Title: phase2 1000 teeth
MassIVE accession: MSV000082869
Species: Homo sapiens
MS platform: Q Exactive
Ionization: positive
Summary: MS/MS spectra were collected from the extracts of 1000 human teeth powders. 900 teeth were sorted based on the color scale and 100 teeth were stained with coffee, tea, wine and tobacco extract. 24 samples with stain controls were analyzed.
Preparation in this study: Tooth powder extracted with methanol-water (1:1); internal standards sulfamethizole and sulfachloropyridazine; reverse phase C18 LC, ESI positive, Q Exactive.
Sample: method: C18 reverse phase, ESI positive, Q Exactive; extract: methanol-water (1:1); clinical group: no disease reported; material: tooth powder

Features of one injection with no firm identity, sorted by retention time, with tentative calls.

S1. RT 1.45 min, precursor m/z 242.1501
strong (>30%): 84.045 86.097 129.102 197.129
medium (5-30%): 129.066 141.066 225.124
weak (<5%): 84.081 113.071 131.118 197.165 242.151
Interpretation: Tentatively CC(C)CC1NC(=O)C(CCC(N)=O)NC1=O or a related isomer (C11H19N3O3, [M+H]+). Likely class: Carboxylic acids and derivatives. Estimated probability 0.62.
Possible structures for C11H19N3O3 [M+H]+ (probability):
- CC(C)CC1NC(=O)C(CCC(N)=O)NC1=O (0.62)
- 3-(5-butan-2-yl-3,6-dioxopiperazin-2-yl)propanamide, CCC(C)C1NC(=O)C(CCC(N)=O)NC1=O (in silico) (0.03)
- something else (0.35)

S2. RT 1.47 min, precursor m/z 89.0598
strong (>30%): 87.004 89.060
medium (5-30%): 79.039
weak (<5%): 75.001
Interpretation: The ion is C4H9O2+. This scan alone may not settle the call.

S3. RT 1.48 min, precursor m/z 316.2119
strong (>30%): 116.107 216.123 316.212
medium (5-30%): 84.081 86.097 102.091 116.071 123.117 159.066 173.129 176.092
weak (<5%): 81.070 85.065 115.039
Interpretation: [M+H]+ of C16H29NO5; best candidate, uncertain: COC(=O)CCC(=O)OCCN1C(C)(C)CC(O)CC1(C)C. Estimated probability 0.67.
Possible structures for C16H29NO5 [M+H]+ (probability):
- COC(=O)CCC(=O)OCCN1C(C)(C)CC(O)CC1(C)C (0.67)
- C=C(CC(=O)OC)OOCCN1C(C)(C)CC(O)CC1(C)C (0.07)
- COC(=O)CCC(=O)OCCN1C(C)(C)CCC(O)C1(C)C (0.03)
- something else (0.23)
